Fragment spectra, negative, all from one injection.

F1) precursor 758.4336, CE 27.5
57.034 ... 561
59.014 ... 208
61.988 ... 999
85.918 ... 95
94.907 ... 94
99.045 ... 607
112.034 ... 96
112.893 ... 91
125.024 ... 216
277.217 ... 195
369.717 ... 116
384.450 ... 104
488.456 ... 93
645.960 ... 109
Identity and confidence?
Candidate ion formulas, none certain: C38H64NO14- 0.80. Under C38H64NO14-: fragments: 277.217 C18H29O2-, 125.024 C6H5O3-, 99.045 C5H7O2-, 59.014 C2H3O2-, 57.034 C3H5O-. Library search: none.

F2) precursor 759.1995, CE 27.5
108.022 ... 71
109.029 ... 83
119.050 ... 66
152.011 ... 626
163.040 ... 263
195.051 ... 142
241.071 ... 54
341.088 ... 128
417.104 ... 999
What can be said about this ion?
Tentative composition C32H39O21-.
Fragment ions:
- m/z 417.104 C17H21O12-
- m/z 341.088 C15H17O9-
- m/z 195.051 C6H11O7-
- m/z 163.040 C9H7O3-
- m/z 152.011 C7H4O4-•
- m/z 119.050 C8H7O-
- m/z 109.029 C6H5O2-

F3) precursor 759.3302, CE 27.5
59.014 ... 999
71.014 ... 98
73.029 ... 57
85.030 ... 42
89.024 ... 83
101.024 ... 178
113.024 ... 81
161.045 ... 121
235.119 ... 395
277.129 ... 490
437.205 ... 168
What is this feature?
Fragments with one fitting formula: 113.024 C5H5O3-, 101.024 C4H5O3-, 89.024 C3H5O3-, 73.029 C3H5O2-, 71.014 C3H3O2-, 59.014 C2H3O2-. Candidate ion formulas, none certain: C33H51N4O16- 0.15. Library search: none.

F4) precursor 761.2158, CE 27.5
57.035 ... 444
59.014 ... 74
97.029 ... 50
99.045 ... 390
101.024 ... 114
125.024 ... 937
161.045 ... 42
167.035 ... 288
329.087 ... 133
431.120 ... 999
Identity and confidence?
Fragments with one fitting formula: 125.024 C6H5O3-, 101.024 C4H5O3-, 99.045 C5H7O2-, 59.014 C2H3O2-, 57.035 C3H5O-. No confident formula. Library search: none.

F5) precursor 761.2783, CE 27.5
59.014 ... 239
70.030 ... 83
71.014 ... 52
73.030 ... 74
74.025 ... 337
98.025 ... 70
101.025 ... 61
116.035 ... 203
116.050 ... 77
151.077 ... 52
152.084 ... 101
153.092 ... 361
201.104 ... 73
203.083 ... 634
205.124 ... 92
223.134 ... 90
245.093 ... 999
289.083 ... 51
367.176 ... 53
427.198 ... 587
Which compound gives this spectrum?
Fragments with one fitting formula: 116.050 C8H6N-, 116.035 C4H6NO3-, 101.025 C4H5O3-, 98.025 C4H4NO2-, 74.025 C2H4NO2-, 73.030 C3H5O2-, 71.014 C3H3O2-, 70.030 C3H4NO-, 59.014 C2H3O2-. No confident formula. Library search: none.

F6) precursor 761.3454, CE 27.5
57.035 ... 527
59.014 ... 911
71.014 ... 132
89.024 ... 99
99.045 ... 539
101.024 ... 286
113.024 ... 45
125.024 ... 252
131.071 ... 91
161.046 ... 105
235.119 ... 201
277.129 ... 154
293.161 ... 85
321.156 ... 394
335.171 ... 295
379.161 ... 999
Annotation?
Fragments with one fitting formula: 161.046 C6H9O5-, 131.071 C6H11O3-, 101.024 C4H5O3-, 99.045 C5H7O2-, 89.024 C3H5O3-, 71.014 C3H3O2-, 59.014 C2H3O2-, 57.035 C3H5O-. No confident formula. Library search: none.

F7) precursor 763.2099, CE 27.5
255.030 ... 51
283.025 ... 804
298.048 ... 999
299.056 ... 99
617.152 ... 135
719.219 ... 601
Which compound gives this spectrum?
Tentative composition C35H39O19-.
Fragment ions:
- m/z 719.219 C34H39O17-
- m/z 617.152 C29H29O15-
- m/z 299.056 C16H11O6-
- m/z 298.048 C16H10O6-•

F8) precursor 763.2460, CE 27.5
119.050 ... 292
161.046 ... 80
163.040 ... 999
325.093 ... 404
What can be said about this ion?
Likely formula C36H44O18 ([M-H]-, ion C36H43O18-).
Fragment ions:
- m/z 325.093 C15H17O8-
- m/z 163.040 C9H7O3-
- m/z 161.046 C6H9O5-
- m/z 119.050 C8H7O-

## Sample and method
Source given for the study: Astragalus membranaceus
Acquired on: Q Exactive
Dataset: Reference metabolome of Astragalus membranaceus, several tissues, redundant spectra removed
